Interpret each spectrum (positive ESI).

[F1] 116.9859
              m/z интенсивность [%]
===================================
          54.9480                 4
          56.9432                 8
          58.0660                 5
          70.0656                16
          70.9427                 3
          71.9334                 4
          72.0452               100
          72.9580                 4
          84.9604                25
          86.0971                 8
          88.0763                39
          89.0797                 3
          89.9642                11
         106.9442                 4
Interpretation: Reads as inorganic or metal-containing ion. A better scan would help confirm this. (p = 0.78) The spectrum may be mixed. Eluted at 53 s. Collision energy 30.

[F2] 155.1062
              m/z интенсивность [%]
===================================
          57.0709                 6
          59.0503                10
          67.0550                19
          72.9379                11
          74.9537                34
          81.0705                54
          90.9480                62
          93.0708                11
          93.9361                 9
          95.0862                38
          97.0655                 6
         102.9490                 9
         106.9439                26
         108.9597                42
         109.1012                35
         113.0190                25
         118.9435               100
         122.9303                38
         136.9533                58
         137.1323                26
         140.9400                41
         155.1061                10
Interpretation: Ion C9H15O2+, likely [M+H]+ of C9H14O2; structure open. Much of the strong signal is not assigned to this ion. Eluted at 53 s. Collision energy 30.

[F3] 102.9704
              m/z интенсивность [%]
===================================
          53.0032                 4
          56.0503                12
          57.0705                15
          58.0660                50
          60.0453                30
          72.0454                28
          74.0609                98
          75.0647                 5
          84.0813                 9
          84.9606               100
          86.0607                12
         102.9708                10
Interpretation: Precursor loses H2O to 84.9606. Eluted at 53 s. Collision energy 30.

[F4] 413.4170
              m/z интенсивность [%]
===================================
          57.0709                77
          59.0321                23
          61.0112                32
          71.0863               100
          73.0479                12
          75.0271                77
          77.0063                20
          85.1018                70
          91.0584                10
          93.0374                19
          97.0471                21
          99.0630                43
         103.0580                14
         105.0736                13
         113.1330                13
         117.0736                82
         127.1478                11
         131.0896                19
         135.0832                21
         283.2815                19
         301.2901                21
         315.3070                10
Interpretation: Low-mass fragments fit 113.1330 C8H17+, 85.1018 C6H13+, 71.0863 C5H11+. Eluted at 53 s. Collision energy 30.

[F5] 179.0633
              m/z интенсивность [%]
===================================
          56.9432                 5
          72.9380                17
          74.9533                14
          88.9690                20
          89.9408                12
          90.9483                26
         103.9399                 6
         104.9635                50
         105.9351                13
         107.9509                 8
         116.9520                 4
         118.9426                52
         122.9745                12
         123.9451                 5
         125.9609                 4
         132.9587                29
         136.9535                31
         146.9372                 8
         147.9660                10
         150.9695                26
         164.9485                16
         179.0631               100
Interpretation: Reads as inorganic or metal-containing ion. (p = 0.80). Eluted at 54 s. Collision energy 30.

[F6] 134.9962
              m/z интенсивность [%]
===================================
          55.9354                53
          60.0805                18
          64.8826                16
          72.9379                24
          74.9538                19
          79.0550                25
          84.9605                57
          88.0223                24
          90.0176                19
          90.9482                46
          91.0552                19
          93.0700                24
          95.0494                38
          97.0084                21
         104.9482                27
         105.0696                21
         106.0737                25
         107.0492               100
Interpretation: Reads as inorganic or metal-containing ion. A better scan would help confirm this. (p = 0.78). Eluted at 54 s. Collision energy 30.

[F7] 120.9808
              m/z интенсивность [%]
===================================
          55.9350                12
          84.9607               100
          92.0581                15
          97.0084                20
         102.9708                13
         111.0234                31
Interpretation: Reads as inorganic or metal-containing ion. A better scan would help confirm this. (p = 0.78). Eluted at 54 s. Collision energy 30.

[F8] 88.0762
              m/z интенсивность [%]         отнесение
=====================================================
          56.0503                 1
          68.0505                 1
          70.0657                25 C4H8N+ (H2O lost)
          72.0452                 1
          72.9988                 2
          88.0763               100 C4H10NO+ (precursor)
Interpretation: Composition C4H10NO+; not identified further. (p = 0.92). Eluted at 54 s. Collision energy 30.
Ranked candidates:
  Diethanolamine, OCCNCCO as [M+H-H2O]+ 28%
  1,2-dimethylaziridin-2-ol, CN1CC1(C)O as [M+H]+ 5%
  2-(1-Aziridinyl)ethanol, OCCN1CC1 as [M+H]+ 4%
  none of these 63%

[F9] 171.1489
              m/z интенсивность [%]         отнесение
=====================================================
          55.0548                 1
          69.0709                 2           C5H9+
          71.0499                 1
          72.0453                16 C3H6NO+ (C6H13N lost)
          83.0863                 5 C6H11+ (C3H8N2O lost)
          89.0717                40 C3H9N2O+ (C6H10 lost)
          92.0499                 2 C6H6N+ (C3H13NO lost)
          93.0580                 2
          95.0863                 1
          97.0655                 1
         106.9640                 3
         107.0860                 2 C8H11+ (CH8N2O lost)
         111.0811                 1
         111.9688                 2
         125.0966                 2 C8H13O+ (CH6N2 lost)
         135.1161                 1
         139.9634                 1
         152.9683                 1
         153.0905                 2
         157.0176                 2
         158.0174                 1
         171.1495               100 C9H19N2O+ (precursor)
Interpretation: Tentatively 3-Cyclohexyl-1,1-dimethylurea, CN(C)C(=O)NC1CCCCC1 (C9H18N2O, [M+H]+). (p = 0.64). Eluted at 54 s. Collision energy 30.
Ranked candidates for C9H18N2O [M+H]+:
  3-Cyclohexyl-1,1-dimethylurea, CN(C)C(=O)NC1CCCCC1 64%
  none of these 36%

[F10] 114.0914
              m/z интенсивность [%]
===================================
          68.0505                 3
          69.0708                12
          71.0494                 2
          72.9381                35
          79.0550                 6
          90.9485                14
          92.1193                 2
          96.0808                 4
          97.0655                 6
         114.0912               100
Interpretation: Ion C6H12NO+, likely [M+H]+ of C6H11NO; structure open. Eluted at 54 s. Collision energy 30.

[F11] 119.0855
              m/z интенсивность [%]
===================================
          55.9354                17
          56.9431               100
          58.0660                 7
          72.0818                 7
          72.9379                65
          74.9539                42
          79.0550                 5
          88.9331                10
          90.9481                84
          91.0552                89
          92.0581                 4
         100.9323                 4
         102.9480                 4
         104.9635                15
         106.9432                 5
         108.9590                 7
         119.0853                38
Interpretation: Composition C9H11+; not identified further. May be an in-source fragment. Much of the strong signal is not assigned to this ion. The spectrum may be mixed. Eluted at 54 s. Collision energy 30.

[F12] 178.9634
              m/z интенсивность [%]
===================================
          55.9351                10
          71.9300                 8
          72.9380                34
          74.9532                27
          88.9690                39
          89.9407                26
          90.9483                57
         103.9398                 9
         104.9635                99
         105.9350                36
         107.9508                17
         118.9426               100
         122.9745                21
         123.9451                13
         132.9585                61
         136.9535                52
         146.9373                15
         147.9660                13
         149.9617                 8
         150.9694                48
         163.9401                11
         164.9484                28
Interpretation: Reads as inorganic or metal-containing ion. (p = 0.80). Eluted at 55 s. Collision energy 30.

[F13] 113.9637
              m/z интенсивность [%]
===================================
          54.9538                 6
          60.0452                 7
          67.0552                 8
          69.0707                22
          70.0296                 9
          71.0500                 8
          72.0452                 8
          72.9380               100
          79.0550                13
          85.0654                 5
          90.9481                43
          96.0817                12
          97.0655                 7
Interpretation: Reads as iron adduct ion (FeC2H4NO+). (p = 0.97) The spectrum may be mixed. Eluted at 55 s. Collision energy 30.

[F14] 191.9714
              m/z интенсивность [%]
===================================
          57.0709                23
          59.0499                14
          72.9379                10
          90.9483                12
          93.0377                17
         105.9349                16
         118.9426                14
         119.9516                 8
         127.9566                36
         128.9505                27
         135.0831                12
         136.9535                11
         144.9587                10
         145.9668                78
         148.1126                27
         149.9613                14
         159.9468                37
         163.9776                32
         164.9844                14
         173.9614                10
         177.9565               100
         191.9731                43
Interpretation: Reads as inorganic or metal-containing ion. (p = 0.80). Eluted at 56 s. Collision energy 30.

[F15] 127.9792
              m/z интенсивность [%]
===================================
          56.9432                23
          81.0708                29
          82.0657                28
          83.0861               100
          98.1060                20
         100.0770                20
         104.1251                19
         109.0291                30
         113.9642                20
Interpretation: Unassigned. The spectrum may be mixed. Eluted at 56 s. Collision energy 30.

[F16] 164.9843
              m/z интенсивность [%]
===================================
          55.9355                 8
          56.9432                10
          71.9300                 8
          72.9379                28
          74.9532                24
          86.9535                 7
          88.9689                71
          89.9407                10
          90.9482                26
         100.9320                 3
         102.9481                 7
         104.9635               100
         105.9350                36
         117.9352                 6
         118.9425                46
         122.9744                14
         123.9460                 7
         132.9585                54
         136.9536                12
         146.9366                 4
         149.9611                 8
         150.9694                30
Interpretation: Reads as inorganic or metal-containing ion. (p = 0.80). Eluted at 56 s. Collision energy 30.

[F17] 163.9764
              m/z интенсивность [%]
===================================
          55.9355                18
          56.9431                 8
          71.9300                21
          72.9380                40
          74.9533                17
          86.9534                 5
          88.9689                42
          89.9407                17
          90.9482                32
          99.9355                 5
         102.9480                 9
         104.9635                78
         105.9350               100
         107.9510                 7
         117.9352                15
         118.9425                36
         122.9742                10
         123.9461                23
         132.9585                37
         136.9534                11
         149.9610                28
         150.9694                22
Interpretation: Reads as inorganic or metal-containing ion. (p = 0.80). Eluted at 57 s. Collision energy 30.

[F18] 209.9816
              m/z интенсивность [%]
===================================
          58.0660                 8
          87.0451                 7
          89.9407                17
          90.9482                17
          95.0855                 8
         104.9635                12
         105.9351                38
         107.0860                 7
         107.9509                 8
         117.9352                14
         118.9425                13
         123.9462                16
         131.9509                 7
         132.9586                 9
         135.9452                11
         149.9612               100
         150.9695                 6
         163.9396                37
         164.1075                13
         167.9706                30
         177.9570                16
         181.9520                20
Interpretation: Reads as inorganic or metal-containing ion. (p = 0.80). Eluted at 57 s. Collision energy 30.

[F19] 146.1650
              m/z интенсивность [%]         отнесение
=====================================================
          56.9432                 2
          58.0660                 7 C3H8N+ (C4H12N2 lost)
          72.0818               100 C4H10N+ from *CCCCN
          73.0847                 3
          74.9539                 4
          75.0925                 9 C3H11N2+ (C4H9N lost)
          84.0812                 4
          90.9482                 6
         112.1119                28
         118.9422                 7
         129.1387                21 C7H17N2+ (NH3 lost)
         136.9533                 3
         146.1647                21 C7H20N3+ (precursor)
Interpretation: Likely spermidine, NCCCCNCCCN (C7H19N3, [M+H]+). (p = 0.90). Eluted at 57 s. Collision energy 30.
Ranked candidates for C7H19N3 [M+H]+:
  spermidine, NCCCCNCCCN 90%
  none of these 10%

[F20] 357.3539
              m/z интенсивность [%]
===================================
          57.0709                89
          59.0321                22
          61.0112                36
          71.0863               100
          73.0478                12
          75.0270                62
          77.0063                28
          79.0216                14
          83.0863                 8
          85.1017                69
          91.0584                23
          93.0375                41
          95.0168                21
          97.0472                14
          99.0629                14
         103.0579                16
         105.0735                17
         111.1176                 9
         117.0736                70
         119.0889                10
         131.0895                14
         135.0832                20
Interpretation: Low-mass fragments fit 111.1176 C8H15+, 85.1017 C6H13+, 83.0863 C6H11+, 71.0863 C5H11+. Eluted at 57 s. Collision energy 30.

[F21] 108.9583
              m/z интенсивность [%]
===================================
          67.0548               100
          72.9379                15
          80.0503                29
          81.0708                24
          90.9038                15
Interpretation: Precursor loses 2 H2O to 72.9379. Eluted at 58 s. Collision energy 30.

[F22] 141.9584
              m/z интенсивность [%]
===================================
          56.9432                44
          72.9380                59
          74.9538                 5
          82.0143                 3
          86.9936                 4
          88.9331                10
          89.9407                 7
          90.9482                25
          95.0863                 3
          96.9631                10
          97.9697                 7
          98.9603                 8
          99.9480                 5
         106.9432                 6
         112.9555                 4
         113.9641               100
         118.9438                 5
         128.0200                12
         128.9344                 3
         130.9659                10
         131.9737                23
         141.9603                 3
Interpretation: Reads as inorganic or metal-containing ion. (p = 0.80). Eluted at 60 s. Collision energy 30.

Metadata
Organism: Homo sapiens
MS platform: Agilent 6545 QTOF
Material: breast cancer cells
Extract: 80% methanol
Genotype: control (empty vector)
Strain: MDA-MB-231
Run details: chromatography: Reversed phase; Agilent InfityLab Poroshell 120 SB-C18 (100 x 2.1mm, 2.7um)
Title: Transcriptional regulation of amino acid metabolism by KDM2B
